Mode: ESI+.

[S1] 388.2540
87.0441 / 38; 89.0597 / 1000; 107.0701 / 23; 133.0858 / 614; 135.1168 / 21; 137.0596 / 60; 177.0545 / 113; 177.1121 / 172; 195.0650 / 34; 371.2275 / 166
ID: Mass differences fit NH3 to 371.2275. Likely Octaethylene glycol, OCCOCCOCCOCCOCCOCCOCCOCCO (C16H34O9, [M+NH4]+). Estimated probability 0.89. Observed at 2.4 min.
Possible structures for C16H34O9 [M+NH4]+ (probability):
  Octaethylene glycol, OCCOCCOCCOCCOCCOCCOCCOCCO (89%)
  not listed (11%)

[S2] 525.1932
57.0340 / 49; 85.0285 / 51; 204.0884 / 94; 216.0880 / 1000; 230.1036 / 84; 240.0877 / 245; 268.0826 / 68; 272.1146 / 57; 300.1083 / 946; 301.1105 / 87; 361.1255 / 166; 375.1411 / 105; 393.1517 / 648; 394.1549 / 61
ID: Mass differences fit C5H8O4 to 393.1517. Tentatively COC(=O)NC(C(=O)OC)C(O)Cc1c(C)nc2n(C)c3c(ncn3C3OC(CO)C(O)C3O)c(=O)n12 (C21H28N6O10, [M+H]+). Estimated probability 0.59. Observed at 2.4 min.
Possible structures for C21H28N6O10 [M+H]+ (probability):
  COC(=O)NC(C(=O)OC)C(O)Cc1c(C)nc2n(C)c3c(ncn3C3OC(CO)C(O)C3O)c(=O)n12 (59%)
  not listed (41%)

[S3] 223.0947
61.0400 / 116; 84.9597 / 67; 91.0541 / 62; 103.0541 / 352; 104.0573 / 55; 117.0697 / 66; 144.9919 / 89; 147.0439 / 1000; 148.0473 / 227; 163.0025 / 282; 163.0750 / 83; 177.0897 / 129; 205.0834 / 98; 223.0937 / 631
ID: Mass differences fit CH2O2 to 177.0897. Tentative composition C10H16NaO4+. This ion alone may not settle the call. Observed at 2.4 min.

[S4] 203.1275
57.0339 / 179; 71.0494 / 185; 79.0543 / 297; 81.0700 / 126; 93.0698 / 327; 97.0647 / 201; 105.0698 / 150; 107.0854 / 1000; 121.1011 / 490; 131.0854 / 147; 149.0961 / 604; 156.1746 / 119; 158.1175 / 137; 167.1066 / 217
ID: Mass differences fit 2 H2O to 167.1066, 3 H2O to 149.0961. By mass alone: 158.1175 C8H16NO2+, 97.0647 C6H9O+, 81.0700 C6H9+, 71.0494 C4H7O+, 57.0339 C3H5O+. Observed at 2.5 min.

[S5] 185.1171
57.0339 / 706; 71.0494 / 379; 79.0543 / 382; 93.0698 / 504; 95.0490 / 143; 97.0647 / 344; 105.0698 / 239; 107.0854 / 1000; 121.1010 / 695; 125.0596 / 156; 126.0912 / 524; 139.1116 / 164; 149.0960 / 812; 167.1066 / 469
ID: Mass differences fit H2O to 167.1066, 2 H2O to 149.0960, CH2O2 to 139.1116, CH2O2 + H2O to 121.1010. Fragment formulas: 167.1066 C10H15O2+, 149.0960 C10H13O+, 121.1010 C9H13+, 107.0854 C8H11+, 93.0698 C7H9+, 57.0339 C3H5O+. Likely formula C10H16O3 ([M+H]+, ion C10H17O3+). Estimated probability 0.78. Observed at 2.5 min.

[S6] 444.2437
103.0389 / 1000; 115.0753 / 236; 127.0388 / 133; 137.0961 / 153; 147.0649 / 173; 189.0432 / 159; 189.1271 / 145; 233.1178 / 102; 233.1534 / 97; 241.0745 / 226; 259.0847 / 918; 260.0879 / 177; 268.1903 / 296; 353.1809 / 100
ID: Mass differences fit C3H9NO2 to 353.1809. Fragment formulas: 268.1903 C15H26NO3+, 147.0649 C6H11O4+, 115.0753 C6H11O2+, 103.0389 C4H7O3+. Tentative composition C18H38NO11+. Estimated probability 0.54. Observed at 2.5 min.

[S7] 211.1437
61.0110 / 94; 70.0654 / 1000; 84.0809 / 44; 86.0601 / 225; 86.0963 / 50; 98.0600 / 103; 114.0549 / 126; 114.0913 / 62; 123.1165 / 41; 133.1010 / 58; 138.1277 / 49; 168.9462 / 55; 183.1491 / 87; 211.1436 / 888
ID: Fragment formulas: 114.0549 C5H8NO2+, 98.0600 C5H8NO+, 86.0601 C4H8NO+, 70.0654 C4H8N+. Likely Cyclo(proline-leucine), CC(C)CC1NC(=O)C2CCCN2C1=O or a close isomer (C11H18N2O2, [M+H]+). Estimated probability 0.78. Observed at 2.5 min.
Possible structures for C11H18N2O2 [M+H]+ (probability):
  Cyclo(proline-leucine), CC(C)CC1NC(=O)C2CCCN2C1=O (78%)
  CC(C)CC1C(=O)NC2CCCN2C1=O (4%)
  not listed (18%)

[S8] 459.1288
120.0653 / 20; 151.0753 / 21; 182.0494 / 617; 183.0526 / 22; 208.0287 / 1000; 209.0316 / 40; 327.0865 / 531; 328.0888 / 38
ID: Mass differences fit C5H8O4 to 327.0865. Main product ions: 208.0287 C7H6N5OS+, 182.0494 C6H8N5S+. Likely CSc1nc(NC(=O)NC(C(=O)O)C(C)O)c2ncn(C3OC(CO)C(O)C3O)c2n1 (C16H22N6O8S, [M+H]+). Estimated probability 0.74. Observed at 2.5 min.
Possible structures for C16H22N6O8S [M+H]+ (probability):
  CSc1nc(NC(=O)NC(C(=O)O)C(C)O)c2ncn(C3OC(CO)C(O)C3O)c2n1 (74%)
  not listed (26%)

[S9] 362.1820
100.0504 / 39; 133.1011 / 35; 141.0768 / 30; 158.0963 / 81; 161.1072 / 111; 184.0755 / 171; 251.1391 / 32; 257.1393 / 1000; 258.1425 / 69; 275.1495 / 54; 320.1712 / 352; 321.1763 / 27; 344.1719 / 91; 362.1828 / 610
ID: Mass differences fit C2H2O to 320.1712. Candidate ion formulas, none certain: C17H24N5O4+ (89% of fragment height). If right, neutral C17H23N5O4, [M+H]+. If C17H24N5O4+: assigned ions: 320.1712 C15H22N5O3+, 257.1393 C14H17N4O+, 184.0755 C12H10NO+. Observed at 2.5 min.

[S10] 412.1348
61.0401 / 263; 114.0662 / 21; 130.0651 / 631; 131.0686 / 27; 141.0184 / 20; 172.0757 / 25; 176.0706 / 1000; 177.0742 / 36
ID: Candidate ion formulas, none certain: C17H22N3O9+ (100% of fragment height). If right, neutral C17H21N3O9, [M+H]+. If C17H22N3O9+: peaks explained: 176.0706 C10H10NO2+, 130.0651 C9H8N+. Observed at 2.5 min.

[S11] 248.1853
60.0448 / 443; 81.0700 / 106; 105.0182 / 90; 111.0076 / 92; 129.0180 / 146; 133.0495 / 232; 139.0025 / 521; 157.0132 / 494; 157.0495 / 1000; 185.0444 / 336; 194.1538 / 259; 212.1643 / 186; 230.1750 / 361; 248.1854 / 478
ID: Mass differences fit H2O to 230.1750, 2 H2O to 212.1643, 3 H2O to 194.1538. The ion is C12H26NO4+. A better scan would help confirm this. Much of the strong signal is not assigned to this ion. Observed at 2.6 min.

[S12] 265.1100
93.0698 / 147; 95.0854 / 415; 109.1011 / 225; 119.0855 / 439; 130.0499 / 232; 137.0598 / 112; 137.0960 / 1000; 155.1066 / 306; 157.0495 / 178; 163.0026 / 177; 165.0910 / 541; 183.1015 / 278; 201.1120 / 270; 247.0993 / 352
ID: Mass differences fit H2O to 247.0993. Candidate ion formulas, none certain: C11H21O5S+ (82% of fragment height); C14H18ClN2O+ (64% of fragment height). If right, neutral C11H20O5S, [M+H]+. If C11H21O5S+: main product ions: 247.0993 C11H19O4S+, 165.0910 C10H13O2+, 155.1066 C9H15O2+, 137.0960 C9H13O+, 119.0855 C9H11+, 95.0854 C7H11+. Observed at 2.6 min.

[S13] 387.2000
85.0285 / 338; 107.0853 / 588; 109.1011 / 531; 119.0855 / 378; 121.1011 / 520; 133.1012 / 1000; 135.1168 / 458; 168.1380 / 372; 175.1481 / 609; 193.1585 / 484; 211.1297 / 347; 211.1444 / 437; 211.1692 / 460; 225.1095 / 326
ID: Mass differences fit C6H8O6 to 211.1692. By mass alone: 135.1168 C10H15+, 133.1012 C10H13+, 121.1011 C9H13+, 109.1011 C8H13+, 107.0853 C8H11+. Observed at 2.6 min.

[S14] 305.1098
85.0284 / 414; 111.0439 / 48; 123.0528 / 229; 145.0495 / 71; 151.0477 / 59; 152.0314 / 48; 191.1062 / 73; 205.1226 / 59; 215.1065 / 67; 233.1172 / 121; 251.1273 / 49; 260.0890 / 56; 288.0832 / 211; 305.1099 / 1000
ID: Mass differences fit NH3 to 288.0832, CH3NO to 260.0890. Likely formula C13H18N2O5 ([M+Na]+, ion C13H18N2NaO5+). Likely class: Carboxylic acids and derivatives. Estimated probability 0.77. Observed at 2.6 min.

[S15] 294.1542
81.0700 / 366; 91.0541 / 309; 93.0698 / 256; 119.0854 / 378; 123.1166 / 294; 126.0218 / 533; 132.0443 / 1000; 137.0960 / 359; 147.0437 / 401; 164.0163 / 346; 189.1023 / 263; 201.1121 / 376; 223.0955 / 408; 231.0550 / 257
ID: Tentative composition C12H24NO7+. A better scan would help confirm this. Estimated probability 0.79. Observed at 2.6 min.

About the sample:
Sample origin: Homo sapiens
Mass spectrometer: Q Exactive
Preparation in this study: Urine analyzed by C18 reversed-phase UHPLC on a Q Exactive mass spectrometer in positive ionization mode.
Clinical group: healthy
Material: urine
Method: C18 RP-UHPLC positive mode, Q Exactive
Title: SEED Grants - - Urine
Keywords: GNPS, Urine, SEED Grants, Metabolomics
MassIVE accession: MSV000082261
